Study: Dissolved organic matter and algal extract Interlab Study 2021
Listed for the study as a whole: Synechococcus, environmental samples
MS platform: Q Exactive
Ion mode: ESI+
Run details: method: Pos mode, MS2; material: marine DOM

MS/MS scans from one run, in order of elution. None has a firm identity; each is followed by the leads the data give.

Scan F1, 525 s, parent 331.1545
* (197.132; 37.79) [C15H17+ (C4H6O5 lost)]
* (211.112; 48.54) [C15H15O+ (C4H8O4 lost)]
* (225.128; 45.34) [C16H17O+ (C3H6O4 lost)]
* (243.138; 38.11) [C16H19O2+ (C3H4O3 lost)]
* (271.133; 56.40) [C17H19O3+ (C2H4O2 lost)]
* (271.170; 46.14)
* (285.185; 42.50)
* (313.143; 51.71) [C19H21O4+ (H2O lost)]
* (313.180; 58.79)
* (331.154; 100.00) [C19H23O5+ (precursor)]
Annotation: The ion is C19H23O5+. (p = 1.00)

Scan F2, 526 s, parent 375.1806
* (107.086; 32.84) [C8H11+]
* (121.102; 31.15)
* (255.137; 32.37)
* (269.154; 36.30) [C18H21O2+ (C3H6O4 lost)]
* (297.148; 36.52) [C19H21O3+ (C2H6O3 lost)]
* (315.159; 56.25) [C19H23O4+ (C2H4O2 lost)]
* (329.174; 34.33) [C20H25O4+ (CH2O2 lost)]
* (343.154; 30.03) [C20H23O5+ (CH4O lost)]
* (357.169; 41.48)
* (375.180; 100.00) [C21H27O6+ (precursor)]
Annotation: Ion C21H27O6+, likely [M+H]+ of C21H26O6; structure open. (p = 0.82)

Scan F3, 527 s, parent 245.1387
* (57.071; 20.29) [C4H9+ (C8H12O5 lost)]
* (62.061; 26.86)
* (83.086; 20.39) [C6H11+ (C6H10O5 lost)]
* (93.071; 17.86) [C7H9+ (C5H12O5 lost)]
* (149.133; 46.95) [C11H17+ (CH4O5 lost)]
* (166.159; 17.74)
* (167.143; 21.08) [C11H19O+ (CH2O4 lost)]
* (181.086; 26.54) [C10H13O3+ (C2H8O2 lost)]
* (212.165; 100.00)
* (213.168; 27.37)
Annotation: Ion C12H21O5+, likely [M+H]+ of C12H20O5; structure open. (p = 0.93)

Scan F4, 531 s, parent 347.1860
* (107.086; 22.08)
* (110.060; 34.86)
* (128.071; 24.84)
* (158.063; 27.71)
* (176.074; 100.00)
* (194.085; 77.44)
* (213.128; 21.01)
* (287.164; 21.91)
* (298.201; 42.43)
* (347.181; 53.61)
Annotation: Fragments with one fitting formula: 107.086 C8H11+.

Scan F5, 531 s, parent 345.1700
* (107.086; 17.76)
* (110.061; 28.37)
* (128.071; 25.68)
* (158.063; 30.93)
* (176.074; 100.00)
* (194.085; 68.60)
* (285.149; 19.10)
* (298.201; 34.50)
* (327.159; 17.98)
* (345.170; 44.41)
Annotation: Ion C20H25O5+, likely [M+H]+ of C20H24O5; structure open. Some main peaks are unassigned, so the spectrum may be mixed.

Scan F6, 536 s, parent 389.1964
* (91.055; 40.82) [C7H7+]
* (95.086; 38.67) [C7H11+]
* (107.086; 41.97) [C8H11+]
* (119.086; 52.15) [C9H11+]
* (133.101; 41.58)
* (311.164; 43.73) [C20H23O3+ (C2H6O3 lost)]
* (329.175; 40.99) [C20H25O4+ (C2H4O2 lost)]
* (357.105; 95.31)
* (371.185; 49.41) [C22H27O5+ (H2O lost)]
* (389.197; 100.00) [C22H29O6+ (precursor)]
Annotation: The ion is C22H29O6+. (p = 1.00).
Candidates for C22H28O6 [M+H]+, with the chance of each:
- Quassin, COC1=CC(C)C2CC3OC(=O)CC4C(C)=C(OC)C(=O)C(C2(C)C1=O)C34C, p=0.45
- CC(C)C1(C)CC2OC23C2(C)CCC4=C(COC4=O)C2CC2OC23C1(O)C=O, p=0.06
- COC1(C)C2(C(C)C)OC2C2OC23C2(C)CCC4=C(COC4=O)C2CC2OC213, p=0.03
- not listed, p=0.46

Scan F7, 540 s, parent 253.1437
* (95.086; 41.92) [C7H11+ (C7H10O4 lost)]
* (123.081; 49.61)
* (175.112; 43.58) [C12H15O+ (C2H6O3 lost)]
* (189.128; 40.89) [C13H17O+ (CH2O2 + H2O lost)]
* (193.123; 49.54) [C12H17O2+ (C2H4O2 lost)]
* (198.081; 100.00)
* (207.138; 51.03) [C13H19O2+ (CH2O2 lost)]
* (217.122; 50.93) [C14H17O2+ (2 H2O lost)]
* (235.133; 97.90) [C14H19O3+ (H2O lost)]
* (253.144; 62.94) [C14H21O4+ (precursor)]
Annotation: The ion is C14H21O4+. (p = 1.00)

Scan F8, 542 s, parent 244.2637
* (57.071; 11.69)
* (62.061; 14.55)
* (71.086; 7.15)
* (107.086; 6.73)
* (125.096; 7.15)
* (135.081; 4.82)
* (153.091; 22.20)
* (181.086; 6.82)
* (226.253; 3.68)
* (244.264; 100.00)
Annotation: The ion is C15H34NO+.

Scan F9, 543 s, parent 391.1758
* (109.065; 51.34) [C7H9O+]
* (119.086; 45.29) [C9H11+]
* (133.101; 42.39)
* (149.023; 57.39) [C8H5O3+]
* (285.150; 55.32) [C18H21O3+ (C3H6O4 lost)]
* (299.129; 47.02) [C18H19O4+ (C3H8O3 lost)]
* (313.144; 51.99) [C19H21O4+ (C2H6O3 lost)]
* (313.181; 43.15) [C20H25O3+ (CH2O4 lost)]
* (359.150; 42.29) [C20H23O6+ (CH4O lost)]
* (391.174; 100.00) [C21H27O7+ (precursor)]
Annotation: Best ion formula, uncertain: C21H27O7+. (p = 0.87)

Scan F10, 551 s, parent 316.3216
* (57.071; 15.56) [C4H9+]
* (70.066; 5.59)
* (71.086; 11.49) [C5H11+]
* (85.102; 6.80) [C6H13+]
* (88.076; 14.04)
* (106.087; 34.77)
* (257.154; 6.22)
* (271.170; 5.56)
* (299.164; 5.92)
* (316.321; 100.00) [C19H42NO2+ (precursor)]
Annotation: Best ion formula, uncertain: C19H42NO2+. (p = 0.85)

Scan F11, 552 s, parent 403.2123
* (81.071; 76.92) [C6H9+]
* (95.086; 97.06) [C7H11+]
* (105.070; 74.59) [C8H9+]
* (107.086; 85.35) [C8H11+]
* (109.065; 80.99) [C7H9O+]
* (109.102; 76.27) [C8H13+]
* (119.086; 99.05) [C9H11+]
* (133.101; 100.00)
* (145.101; 82.15) [C11H13+]
* (385.205; 81.37)
Annotation: Best ion formula, uncertain: C23H31O6+. (p = 0.83)

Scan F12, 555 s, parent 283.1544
* (95.086; 69.78) [C7H11+ (C8H12O5 lost)]
* (107.086; 66.60) [C8H11+ (C7H12O5 lost)]
* (123.081; 92.38)
* (135.081; 66.31) [C9H11O+ (C6H12O4 lost)]
* (145.101; 81.54) [C11H13+ (C4H10O5 lost)]
* (177.091; 67.97) [C11H13O2+ (C4H10O3 lost)]
* (191.107; 87.70) [C12H15O2+ (C3H8O3 lost)]
* (205.123; 81.25) [C13H17O2+ (C2H6O3 lost)]
* (223.129; 82.86)
* (251.127; 100.00) [C14H19O4+ (CH4O lost)]
Annotation: Ion C15H23O5+, likely [M+H]+ of C15H22O5; structure open. (p = 0.84)

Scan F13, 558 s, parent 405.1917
* (81.071; 51.56) [C6H9+]
* (95.086; 41.14) [C7H11+]
* (107.086; 47.19) [C8H11+]
* (109.065; 51.66) [C7H9O+]
* (109.102; 40.75) [C8H13+]
* (119.086; 46.29) [C9H11+]
* (121.102; 47.44)
* (123.081; 54.83)
* (171.117; 39.28) [C13H15+]
* (405.191; 100.00) [C22H29O7+ (precursor)]
Annotation: Ion C22H29O7+, likely [M+H]+ of C22H28O7; structure open. (p = 0.81)

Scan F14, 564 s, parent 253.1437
* (111.045; 31.45) [C6H7O2+ (C8H14O2 lost)]
* (119.086; 37.96) [C9H11+ (C5H10O4 lost)]
* (123.081; 35.03)
* (133.101; 39.82)
* (193.123; 42.09) [C12H17O2+ (C2H4O2 lost)]
* (198.081; 100.00)
* (207.138; 54.54) [C13H19O2+ (CH2O2 lost)]
* (235.133; 51.27) [C14H19O3+ (H2O lost)]
* (235.169; 37.35)
* (253.140; 32.89)
Annotation: Ion C14H21O4+, likely [M+H]+ of C14H20O4; structure open. (p = 0.70)

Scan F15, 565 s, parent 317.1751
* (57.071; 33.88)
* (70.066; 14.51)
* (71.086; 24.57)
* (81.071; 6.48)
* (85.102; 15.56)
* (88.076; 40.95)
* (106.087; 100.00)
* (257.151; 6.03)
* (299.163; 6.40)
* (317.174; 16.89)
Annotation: Fragments with one fitting formula: 106.087 C4H12NO2+, 88.076 C4H10NO+, 85.102 C6H13+, 81.071 C6H9+, 71.086 C5H11+, 70.066 C4H8N+, 57.071 C4H9+.

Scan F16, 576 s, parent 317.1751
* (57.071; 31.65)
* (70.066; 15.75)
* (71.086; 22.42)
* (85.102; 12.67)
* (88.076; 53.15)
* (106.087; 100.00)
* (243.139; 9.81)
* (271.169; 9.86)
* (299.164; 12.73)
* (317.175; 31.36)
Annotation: Mass differences fit H2O to 299.164. Fragments with one fitting formula: 106.087 C4H12NO2+, 88.076 C4H10NO+, 85.102 C6H13+, 71.086 C5H11+, 70.066 C4H8N+, 57.071 C4H9+.

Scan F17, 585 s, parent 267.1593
* (81.071; 61.33) [C6H9+ (C9H14O4 lost)]
* (95.086; 63.38) [C7H11+ (C8H12O4 lost)]
* (109.102; 66.60) [C8H13+ (C7H10O4 lost)]
* (119.086; 56.93) [C9H11+ (C6H12O4 lost)]
* (121.102; 54.88)
* (123.081; 81.79)
* (133.101; 55.62)
* (249.149; 84.52) [C15H21O3+ (H2O lost)]
* (249.185; 100.00)
* (267.160; 93.31) [C15H23O4+ (precursor)]
Annotation: The ion is C15H23O4+. (p = 0.99)

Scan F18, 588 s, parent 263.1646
* (57.071; 37.48) [C4H9+]
* (71.086; 44.21) [C5H11+ (C11H12O3 lost)]
* (89.060; 100.00)
* (95.050; 15.41) [C6H7O+ (C10H16O2 lost)]
* (133.086; 11.49)
* (151.097; 28.08)
* (203.107; 13.00) [C13H15O2+ (C3H8O lost)]
* (207.135; 10.45)
* (245.154; 10.75) [C16H21O2+ (H2O lost)]
* (263.165; 30.74) [C16H23O3+ (precursor)]
Annotation: Ion C16H23O3+, likely [M+H]+ of C16H22O3; structure open. (p = 0.86)

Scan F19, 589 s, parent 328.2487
* (81.071; 13.15) [C6H9+]
* (95.086; 13.28) [C7H11+]
* (98.985; 99.27)
* (123.081; 10.52)
* (140.107; 32.93) [C8H14NO+ (C10H20O3 lost)]
* (158.118; 100.00) [C8H16NO2+ (C10H18O2 lost)]
* (174.992; 10.63)
* (176.128; 49.73) [C8H18NO3+ (C10H16O lost)]
* (310.238; 9.38) [C18H32NO3+ (H2O lost)]
* (328.250; 31.27) [C18H34NO4+ (precursor)]
Annotation: [M+H]+ of C18H33NO4; a weak lead is CC(C)CC1NC(=O)CCCCCCCC(C)OC(=O)CC1O or something close to it. (p = 0.62)

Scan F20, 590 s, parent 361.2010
* (81.071; 35.74) [C6H9+]
* (95.086; 35.55) [C7H11+]
* (107.086; 40.41) [C8H11+]
* (121.102; 35.79)
* (123.081; 39.77)
* (192.102; 61.77)
* (210.113; 47.34)
* (283.170; 36.62) [C19H23O2+ (C2H6O3 lost)]
* (329.175; 52.93) [C20H25O4+ (CH4O lost)]
* (361.201; 100.00) [C21H29O5+ (precursor)]
Annotation: The ion is C21H29O5+. (p = 0.99)

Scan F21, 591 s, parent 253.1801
* (69.071; 19.10) [C5H9+ (C10H16O3 lost)]
* (95.086; 19.36) [C7H11+ (C8H14O3 lost)]
* (98.985; 93.46)
* (107.086; 20.47) [C8H11+ (C7H14O3 lost)]
* (109.102; 20.64) [C8H13+ (C7H12O3 lost)]
* (119.086; 20.21) [C9H11+ (C6H14O3 lost)]
* (133.101; 18.15)
* (193.123; 18.71) [C12H17O2+ (C3H8O lost)]
* (198.081; 100.00)
* (221.117; 19.49)
Annotation: The ion is C15H25O3+. (p = 1.00)

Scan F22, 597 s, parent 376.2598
* (57.071; 11.22) [C4H9+]
* (81.071; 4.20) [C6H9+]
* (107.086; 4.40) [C8H11+]
* (209.129; 6.17) [C11H17N2O2+ (C10H17NO lost)]
* (292.202; 6.60) [C16H26N3O2+ (C5H8O lost)]
* (293.185; 6.68)
* (299.164; 4.23)
* (302.186; 14.33) [C17H24N3O2+ (C4H10O lost)]
* (345.169; 4.13)
* (376.259; 100.00) [C21H34N3O3+ (precursor)]
Annotation: Best ion formula, uncertain: C21H34N3O3+. This scan alone may not settle the call. (p = 0.74)

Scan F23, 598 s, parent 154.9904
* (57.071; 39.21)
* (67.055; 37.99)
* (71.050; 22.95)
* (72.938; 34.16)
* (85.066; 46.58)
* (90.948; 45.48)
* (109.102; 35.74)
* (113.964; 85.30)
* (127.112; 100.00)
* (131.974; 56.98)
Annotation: Probably not a sample metabolite as such: iron adduct ion, FeC4H7N2O+. This scan alone may not settle the call. (p = 0.94)

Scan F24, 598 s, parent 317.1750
* (57.071; 63.85) [C4H9+]
* (88.076; 34.95)
* (95.086; 35.10) [C7H11+]
* (106.087; 67.31)
* (169.105; 90.29)
* (215.110; 85.97)
* (232.137; 42.37)
* (257.154; 37.72) [C17H21O2+ (C2H4O2 lost)]
* (299.165; 40.49) [C19H23O3+ (H2O lost)]
* (317.175; 100.00) [C19H25O4+ (precursor)]
Annotation: The ion is C19H25O4+. (p = 1.00)

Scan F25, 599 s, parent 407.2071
* (81.071; 34.20) [C6H9+]
* (95.086; 40.65) [C7H11+]
* (107.086; 42.02) [C8H11+]
* (109.066; 33.62) [C7H9O+]
* (109.102; 38.11) [C8H13+]
* (119.086; 33.42) [C9H11+]
* (121.101; 37.74)
* (123.081; 51.86)
* (212.119; 61.57)
* (407.206; 100.00) [C22H31O7+ (precursor)]
Annotation: Ion C22H31O7+, likely [M+H]+ of C22H30O7; structure open. (p = 0.89)

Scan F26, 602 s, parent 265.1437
* (81.071; 40.48) [C6H9+ (C9H12O4 lost)]
* (95.086; 44.60) [C7H11+ (C8H10O4 lost)]
* (107.086; 34.20) [C8H11+ (C7H10O4 lost)]
* (109.102; 37.40) [C8H13+ (C7H8O4 lost)]
* (121.101; 39.77)
* (159.117; 33.15) [C12H15+ (C3H6O4 lost)]
* (205.122; 42.85) [C13H17O2+ (C2H4O2 lost)]
* (237.148; 45.02)
* (247.170; 32.57)
* (265.143; 100.00) [C15H21O4+ (precursor)]
Annotation: The ion is C15H21O4+. (p = 1.00)

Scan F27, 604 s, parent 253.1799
* (95.086; 14.14) [C7H11+ (C8H14O3 lost)]
* (98.985; 55.91)
* (109.102; 13.18) [C8H13+ (C7H12O3 lost)]
* (119.086; 12.76) [C9H11+ (C6H14O3 lost)]
* (123.081; 14.28)
* (133.101; 14.58)
* (193.122; 14.00) [C12H17O2+ (C3H8O lost)]
* (198.081; 100.00)
* (221.118; 17.13)
* (253.180; 15.28) [C15H25O3+ (precursor)]
Annotation: Ion C15H25O3+, likely [M+H]+ of C15H24O3; structure open. (p = 0.87)

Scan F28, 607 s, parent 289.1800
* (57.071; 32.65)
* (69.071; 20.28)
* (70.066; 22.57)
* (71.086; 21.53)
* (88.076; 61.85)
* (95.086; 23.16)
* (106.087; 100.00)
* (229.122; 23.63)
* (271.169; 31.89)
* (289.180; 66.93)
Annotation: Mass differences fit H2O to 271.169. Fragments with one fitting formula: 95.086 C7H11+, 88.076 C4H10NO+, 71.086 C5H11+, 70.066 C4H8N+, 69.071 C5H9+, 57.071 C4H9+.

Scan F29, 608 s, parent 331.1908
* (81.071; 32.93) [C6H9+]
* (95.086; 37.74) [C7H11+]
* (98.985; 100.00)
* (107.086; 27.93) [C8H11+]
* (119.086; 34.47) [C9H11+]
* (121.102; 29.44)
* (271.133; 27.12) [C17H19O3+ (C3H8O lost)]
* (271.169; 43.75) [C18H23O2+ (C2H4O2 lost)]
* (313.180; 35.42) [C20H25O3+ (H2O lost)]
* (331.190; 86.08) [C20H27O4+ (precursor)]
Annotation: The ion is C20H27O4+. (p = 0.99)

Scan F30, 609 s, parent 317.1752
* (57.071; 24.69) [C4H9+]
* (95.086; 25.22) [C7H11+]
* (106.087; 34.70)
* (107.086; 27.64) [C8H11+]
* (215.108; 23.08) [C14H15O2+ (C5H10O2 lost)]
* (257.154; 32.19) [C17H21O2+ (C2H4O2 lost)]
* (271.170; 28.62) [C18H23O2+ (CH2O2 lost)]
* (285.149; 23.51) [C18H21O3+ (CH4O lost)]
* (299.164; 28.37) [C19H23O3+ (H2O lost)]
* (317.175; 100.00) [C19H25O4+ (precursor)]
Annotation: The ion is C19H25O4+. (p = 1.00)

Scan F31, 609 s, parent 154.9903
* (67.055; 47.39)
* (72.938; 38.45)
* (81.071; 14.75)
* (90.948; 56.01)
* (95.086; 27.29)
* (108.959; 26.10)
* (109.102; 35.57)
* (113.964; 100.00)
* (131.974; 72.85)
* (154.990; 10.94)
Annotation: Probably not a sample metabolite as such: iron adduct ion, FeC4H7N2O+. (p = 0.92)

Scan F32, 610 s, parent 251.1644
* (81.071; 39.89) [C6H9+ (C9H14O3 lost)]
* (95.086; 51.56) [C7H11+ (C8H12O3 lost)]
* (98.985; 58.84)
* (107.086; 36.89) [C8H11+ (C7H12O3 lost)]
* (109.102; 38.72) [C8H13+ (C7H10O3 lost)]
* (121.102; 39.38)
* (123.081; 33.18)
* (191.143; 35.47) [C13H19O+ (C2H4O2 lost)]
* (209.117; 37.57) [C12H17O3+ (C3H6 lost)]
* (251.165; 100.00) [C15H23O3+ (precursor)]
Annotation: The ion is C15H23O3+. (p = 1.00)

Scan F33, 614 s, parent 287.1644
* (81.071; 23.49) [C6H9+]
* (93.070; 22.23) [C7H9+ (C11H14O3 lost)]
* (95.086; 23.85) [C7H11+ (C11H12O3 lost)]
* (106.087; 40.58)
* (159.117; 23.88) [C12H15+ (C6H8O3 lost)]
* (171.117; 23.45) [C13H15+ (C5H8O3 lost)]
* (227.143; 29.42) [C16H19O+ (C2H4O2 lost)]
* (239.164; 37.62)
* (269.154; 25.81) [C18H21O2+ (H2O lost)]
* (287.164; 100.00) [C18H23O3+ (precursor)]
Annotation: The ion is C18H23O3+. (p = 0.99)

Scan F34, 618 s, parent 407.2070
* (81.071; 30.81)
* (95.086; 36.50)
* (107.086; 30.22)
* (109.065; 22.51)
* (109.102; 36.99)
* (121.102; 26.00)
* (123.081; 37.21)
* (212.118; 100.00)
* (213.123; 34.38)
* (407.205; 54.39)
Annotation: Fragments with one fitting formula: 109.102 C8H13+, 107.086 C8H11+, 95.086 C7H11+, 81.071 C6H9+.
